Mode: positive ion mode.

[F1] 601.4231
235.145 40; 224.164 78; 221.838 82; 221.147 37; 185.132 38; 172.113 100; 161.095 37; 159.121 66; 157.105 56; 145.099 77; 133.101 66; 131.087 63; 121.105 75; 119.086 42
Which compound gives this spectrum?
Tentative composition C40H57O4+. A better scan would help confirm this. Much of the strong signal is not assigned to this ion. RT = 2.4 min CE 20.

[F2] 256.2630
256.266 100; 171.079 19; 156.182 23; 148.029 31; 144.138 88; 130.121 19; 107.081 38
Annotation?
Tentative composition C16H34NO+. RT = 2.4 min CE 20.

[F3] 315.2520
224.280 5; 185.113 37; 149.107 6; 139.111 100 [C9H15O+]; 131.077 5; 122.101 16; 121.108 24; 121.100 69
Identity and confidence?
Tentatively Dibutyl sebacate, CCCCOC(=O)CCCCCCCCC(=O)OCCCC (C18H34O4, [M+H]+). Class: Fatty Acyls. Confidence 0.58. RT = 2.3 min CE 20.
Structure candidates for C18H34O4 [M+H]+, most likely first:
Dibutyl sebacate, CCCCOC(=O)CCCCCCCCC(=O)OCCCC (0.58)
bis(2-methylpropyl) decanedioate, CC(C)COC(=O)CCCCCCCCC(=O)OCC(C)C (0.07)
something else (0.35)

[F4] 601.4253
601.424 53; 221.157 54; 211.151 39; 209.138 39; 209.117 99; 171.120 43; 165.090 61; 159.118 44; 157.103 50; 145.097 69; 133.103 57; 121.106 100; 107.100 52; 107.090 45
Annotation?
Tentative composition C40H57O4+. Much of the strong signal is not assigned to this ion. RT = 2.4 min CE 20.

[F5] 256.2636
256.265 100 [C16H34NO+ precursor]; 186.184 32 [C11H24NO+]; 156.981 18; 149.135 13; 145.059 19; 121.110 13; 115.099 23; 114.957 13; 102.093 43 [C5H12NO+]; 102.074 18
Best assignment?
Tentative composition C16H34NO+. A better scan would help confirm this. Confidence 0.87. RT = 2.4 min CE 20.

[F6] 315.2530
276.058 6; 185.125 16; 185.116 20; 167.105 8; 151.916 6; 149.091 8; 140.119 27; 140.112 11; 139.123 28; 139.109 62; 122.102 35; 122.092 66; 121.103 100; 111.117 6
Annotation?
Ion C18H35O4+, likely [M+H]+ of C18H34O4; structure open. Much of the strong signal is not assigned to this ion. RT = 2.3 min CE 20.

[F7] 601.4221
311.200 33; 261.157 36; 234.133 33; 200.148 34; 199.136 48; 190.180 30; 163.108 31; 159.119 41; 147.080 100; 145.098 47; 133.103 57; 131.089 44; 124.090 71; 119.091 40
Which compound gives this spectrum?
Tentative composition C40H57O4+. A better scan would help confirm this. Much of the strong signal is not assigned to this ion. RT = 2.3 min CE 20.

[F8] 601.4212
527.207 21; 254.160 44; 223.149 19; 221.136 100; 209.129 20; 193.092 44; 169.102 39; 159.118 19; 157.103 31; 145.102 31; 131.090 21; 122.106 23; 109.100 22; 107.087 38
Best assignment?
The ion is C40H57O4+. A better scan would help confirm this. Much of the strong signal is not assigned to this ion. RT = 2.4 min CE 20.

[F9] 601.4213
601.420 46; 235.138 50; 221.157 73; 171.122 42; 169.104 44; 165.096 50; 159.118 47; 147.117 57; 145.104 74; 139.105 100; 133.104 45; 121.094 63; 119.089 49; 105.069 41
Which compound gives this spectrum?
Tentative composition C40H57O4+. Much of the strong signal is not assigned to this ion. RT = 2.3 min CE 20.

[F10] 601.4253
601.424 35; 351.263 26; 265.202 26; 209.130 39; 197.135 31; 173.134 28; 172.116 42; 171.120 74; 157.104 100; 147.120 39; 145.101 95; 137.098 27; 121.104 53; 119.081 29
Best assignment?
Tentative composition C40H57O4+. Much of the strong signal is not assigned to this ion. RT = 2.4 min CE 20.

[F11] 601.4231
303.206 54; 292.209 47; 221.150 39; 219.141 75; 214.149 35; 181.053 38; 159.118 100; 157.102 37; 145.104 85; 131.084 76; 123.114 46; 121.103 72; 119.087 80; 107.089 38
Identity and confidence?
Tentative composition C40H57O4+. A better scan would help confirm this. Much of the strong signal is not assigned to this ion. RT = 2.4 min CE 20.

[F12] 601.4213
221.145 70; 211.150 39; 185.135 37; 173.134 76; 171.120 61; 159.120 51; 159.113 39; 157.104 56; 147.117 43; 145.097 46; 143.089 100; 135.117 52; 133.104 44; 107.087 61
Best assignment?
Tentative composition C40H57O4+. Much of the strong signal is not assigned to this ion. RT = 2.3 min CE 20.

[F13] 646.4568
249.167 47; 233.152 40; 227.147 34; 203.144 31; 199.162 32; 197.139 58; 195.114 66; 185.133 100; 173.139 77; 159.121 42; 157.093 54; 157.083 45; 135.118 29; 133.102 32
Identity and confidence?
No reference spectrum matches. No confident formula. Small ions: 135.118 C10H15+. RT = 2.4 min CE 20.

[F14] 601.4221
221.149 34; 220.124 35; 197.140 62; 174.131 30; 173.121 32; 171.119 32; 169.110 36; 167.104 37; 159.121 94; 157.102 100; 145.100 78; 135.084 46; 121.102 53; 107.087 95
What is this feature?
Tentative composition C40H57O4+. A better scan would help confirm this. Much of the strong signal is not assigned to this ion. RT = 2.3 min CE 20.

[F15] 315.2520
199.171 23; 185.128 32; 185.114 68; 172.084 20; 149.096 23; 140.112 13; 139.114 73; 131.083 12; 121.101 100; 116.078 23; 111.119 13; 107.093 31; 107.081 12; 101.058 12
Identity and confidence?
The ion is C18H35O4+. A better scan would help confirm this. Much of the strong signal is not assigned to this ion. RT = 2.3 min CE 20.

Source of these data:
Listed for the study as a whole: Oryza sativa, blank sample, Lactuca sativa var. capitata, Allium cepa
Mass spectrometer: Waters Xevo G2 Q-Tof
Run details: organism: Momordica charantia var. pavel; cultivar: Hakujugemu; tissue: leaf, stem
Data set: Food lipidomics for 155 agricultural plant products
